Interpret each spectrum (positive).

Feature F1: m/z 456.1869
{"peakList": {"381.155": [100, "C20H21N4O4+ loss of C2H5NO2"],"341.328": 27,"195.077": [14, "C9H11N2O3+"],"353.161": 13,"143.034": 11,"192.966": 10,"192.775": 9,"191.769": 9,"129.117": 9,"193.045": [8, "C5H9N2O6+"]}}
What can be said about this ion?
Ion formula probably C22H26N5O6+. Observed at 5.8 min.

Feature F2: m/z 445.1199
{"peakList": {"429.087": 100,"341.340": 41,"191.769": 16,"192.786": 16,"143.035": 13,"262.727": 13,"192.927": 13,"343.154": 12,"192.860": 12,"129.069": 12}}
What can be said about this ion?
Unassigned. Observed at 3.9 min.

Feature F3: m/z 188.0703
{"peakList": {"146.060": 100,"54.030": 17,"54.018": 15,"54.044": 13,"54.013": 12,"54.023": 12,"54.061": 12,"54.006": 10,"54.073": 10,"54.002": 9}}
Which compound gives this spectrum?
Ion formula C11H10NO2+; adduct and structure open. Observed at 4.4 min.

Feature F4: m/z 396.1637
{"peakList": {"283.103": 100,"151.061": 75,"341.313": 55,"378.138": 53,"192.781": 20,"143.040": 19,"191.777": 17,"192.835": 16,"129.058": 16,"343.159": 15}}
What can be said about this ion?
Unassigned. Observed at 1.8 min.

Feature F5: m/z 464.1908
{"peakList": {"288.159": [100, "C17H22NO3+ loss of C6H8O6"],"341.392": 20,"143.038": 7,"191.773": 7,"192.806": 6,"343.164": 6,"262.737": 6,"129.093": 6,"129.040": 6,"192.865": 5}}
Which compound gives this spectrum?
Ion formula probably C23H30NO9+. Observed at 7.5 min.

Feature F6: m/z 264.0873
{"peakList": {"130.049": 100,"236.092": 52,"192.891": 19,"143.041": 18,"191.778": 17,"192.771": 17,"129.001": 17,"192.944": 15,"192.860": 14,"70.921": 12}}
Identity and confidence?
Neutral losses: CO to 236.092. Formula candidates: C13H14NO5+ (score 0.15, explains 26%). Observed at 3.6 min.

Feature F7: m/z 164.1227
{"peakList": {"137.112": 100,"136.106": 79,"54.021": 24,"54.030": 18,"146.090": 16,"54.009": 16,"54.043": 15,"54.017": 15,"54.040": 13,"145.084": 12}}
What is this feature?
Neutral losses: HCN to 137.112. Observed at 3.7 min.

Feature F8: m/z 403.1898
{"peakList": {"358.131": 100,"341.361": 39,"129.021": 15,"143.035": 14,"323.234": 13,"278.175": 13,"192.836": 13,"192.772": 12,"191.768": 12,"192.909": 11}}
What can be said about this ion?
Neutral losses: C2H7N to 358.131, SO3 to 323.234. Observed at 7.7 min.

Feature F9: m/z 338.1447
{"peakList": {"127.075": [100, "C7H11O2+"],"303.107": [47, "C13H19O8+ loss of H2O + NH3"],"285.097": [10, "C13H17O7+ loss of 2 H2O + NH3"],"191.784": 7,"192.801": 7,"129.092": 7,"262.724": 7,"143.046": 7,"192.956": 5,"192.824": 5}}
Annotation?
Ion formula probably C13H24NO9+. Observed at 4.2 min.

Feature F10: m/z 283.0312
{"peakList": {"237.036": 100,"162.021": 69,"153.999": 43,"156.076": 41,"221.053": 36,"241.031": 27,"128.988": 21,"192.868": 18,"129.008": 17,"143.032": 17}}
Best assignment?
No annotation. Observed at 1.0 min.

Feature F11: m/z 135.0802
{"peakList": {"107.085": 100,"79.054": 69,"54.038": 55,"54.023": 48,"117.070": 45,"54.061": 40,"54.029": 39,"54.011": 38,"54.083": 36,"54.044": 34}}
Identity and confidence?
Likely formula C9H10O ([M+H]+, ion C9H11O+). Much of the strong signal is not assigned to this ion. Observed at 6.2 min.

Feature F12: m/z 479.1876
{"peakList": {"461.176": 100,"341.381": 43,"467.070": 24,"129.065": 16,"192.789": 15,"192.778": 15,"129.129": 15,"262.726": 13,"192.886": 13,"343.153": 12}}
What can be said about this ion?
Neutral losses: H2O to 461.176. Observed at 4.1 min.

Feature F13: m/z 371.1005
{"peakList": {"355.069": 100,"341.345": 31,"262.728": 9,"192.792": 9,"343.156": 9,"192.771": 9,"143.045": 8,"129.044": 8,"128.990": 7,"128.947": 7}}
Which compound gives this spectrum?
Not annotated. Observed at 2.1 min.

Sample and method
Organism or sample type: Homo sapiens
Acquired on: LTQ Orbitrap
Sample metadata: method: positive ionization, DDA, LTQ Orbitrap; material: urine; time: 30 min; treatment: bilberry (Vaccinium myrtillus) supplement
Data set: FBMN Bilberry Blueberry Intervention Human Trial Urine
